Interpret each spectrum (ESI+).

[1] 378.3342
strong (>30%): 378.3352 [C22H45NNaO2+ precursor] 57.0704 [C4H9+]
medium (5-30%): 306.1963 156.1388 [C9H18NO+] 129.1127 104.0717 [C4H10NO2+] 89.0600 71.0860 [C5H11+]
weak (<5%): 67.0853
Best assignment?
Likely formula C22H45NO2 ([M+Na]+, ion C22H45NNaO2+). Class: Fatty Acyls. This ion alone may not settle the call. Elutes at 2.7 min.

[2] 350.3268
strong (>30%): 151.0967 [C6H15O4+] 89.0598 71.0858 [C5H11+] 57.0704 [C4H9+]
medium (5-30%): 333.3026 133.0860 85.1014 [C6H13+]
weak (<5%): 179.1655 173.7970 107.0700 [C4H11O3+] 106.0743 83.0301 79.9728
Best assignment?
Tentatively 2-[2-(2-tridecoxyethoxy)ethoxy]ethanol, CCCCCCCCCCCCCOCCOCCOCCO or a related isomer (C19H40O4, [M+NH4]+). Elutes at 2.7 min.
Ranked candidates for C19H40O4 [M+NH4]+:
- 2-[2-(2-tridecoxyethoxy)ethoxy]ethanol, CCCCCCCCCCCCCOCCOCCOCCO (35%)
- 2-[2-[2-(11-methyldodecoxy)ethoxy]ethoxy]ethanol, CC(C)CCCCCCCCCCOCCOCCOCCO (7%)
- none of these (58%)

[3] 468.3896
strong (>30%): 133.0861 89.0598
medium (5-30%): 451.3605 283.1743 [C12H27O7+] 177.1123 85.1015 [C6H13+] 73.0650 [C4H9O+] 71.0859 [C5H11+] 57.0705 [C4H9+]
weak (<5%): 333.6716 324.3497 209.7758 202.1866 95.1316
Best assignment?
Tentatively Hexaethylene glycol monododecyl ether, CCCCCCCCCCCCOCCOCCOCCOCCOCCOCCO or a related isomer (C24H50O7, [M+NH4]+). Elutes at 2.7 min.
Ranked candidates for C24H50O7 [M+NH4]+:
- Hexaethylene glycol monododecyl ether, CCCCCCCCCCCCOCCOCCOCCOCCOCCOCCO (34%)
- none of these (66%)

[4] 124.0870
strong (>30%): 124.0871 [C6H10N3+ precursor]
weak (<5%): 107.0603 [C6H7N2+ (loss of NH3)] 84.0446 83.0605 [C4H7N2+ (loss of C2H3N)] 80.0498 [C5H6N+ (loss of CH4N2)]
What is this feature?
Ion formula C6H10N3+; adduct and structure open. Class: Diazines. Elutes at 2.7 min.

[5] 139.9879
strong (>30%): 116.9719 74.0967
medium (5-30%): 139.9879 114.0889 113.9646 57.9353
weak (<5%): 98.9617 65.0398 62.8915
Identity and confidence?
Reads as inorganic or metal-containing ion. A better scan would help confirm this. Elutes at 2.7 min.

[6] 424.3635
strong (>30%): 133.0861 89.0598
medium (5-30%): 407.3353 [C22H47O6+ (loss of NH3)] 239.1493 [C10H23O6+] 177.1123 85.1013 [C6H13+] 71.0858 [C5H11+] 57.0704 [C4H9+]
weak (<5%): 369.1098 350.3996 257.2471 189.1795 151.0968 149.0236 111.1165 107.0701 90.0630 73.0653 69.0704
What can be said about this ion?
Tentatively Laureth-5, CCCCCCCCCCCCOCCOCCOCCOCCOCCO or a related isomer (C22H46O6, [M+NH4]+). Elutes at 2.7 min.
Ranked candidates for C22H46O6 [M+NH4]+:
- Laureth-5, CCCCCCCCCCCCOCCOCCOCCOCCOCCO (61%)
- CCCCCC(C)CCCCCOCCOCCOCCOCCOCCO (7%)
- CCCCCCCCC(C)CCOCCOCCOCCOCCOCCO (6%)
- CCCCCCC(C)CCCCOCCOCCOCCOCCOCCO (3%)
- none of these (23%)

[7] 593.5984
strong (>30%): 310.3092 [C20H40NO+]
medium (5-30%): 593.5971 [C38H77N2O2+ precursor] 327.3370 [C20H43N2O+] 309.3267 [C20H41N2+]
weak (<5%): 535.7822 532.8494 449.4664 438.1049 311.3148 61.9878
Which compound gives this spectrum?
Tentatively CCCCCCCCCCCCCCCCCC(=O)NCCNC(=O)CCCCCCCCCCCCCCCCC or a related isomer (C38H76N2O2, [M+H]+). Class: Fatty Acyls. Elutes at 2.8 min.
Ranked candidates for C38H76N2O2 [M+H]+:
- CCCCCCCCCCCCCCCCCC(=O)NCCNC(=O)CCCCCCCCCCCCCCCCC (54%)
- none of these (46%)

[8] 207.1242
strong (>30%): 165.1136 [C8H13N4+ (loss of C2H2O)]
medium (5-30%): 207.1244 [C10H15N4O+ precursor] 166.0974 [C8H12N3O+ (loss of C2H3N)] 148.0876 [C8H10N3+ (loss of C2H5NO)] 124.0870 [C6H10N3+ (loss of C4H5NO)] 83.0607 [C4H7N2+]
weak (<5%): 120.0811 [C8H10N+ (loss of C2H5N3O)] 102.1242 50.9515
What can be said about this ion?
Likely formula C10H14N4O ([M+H]+, ion C10H15N4O+). Elutes at 2.7 min.
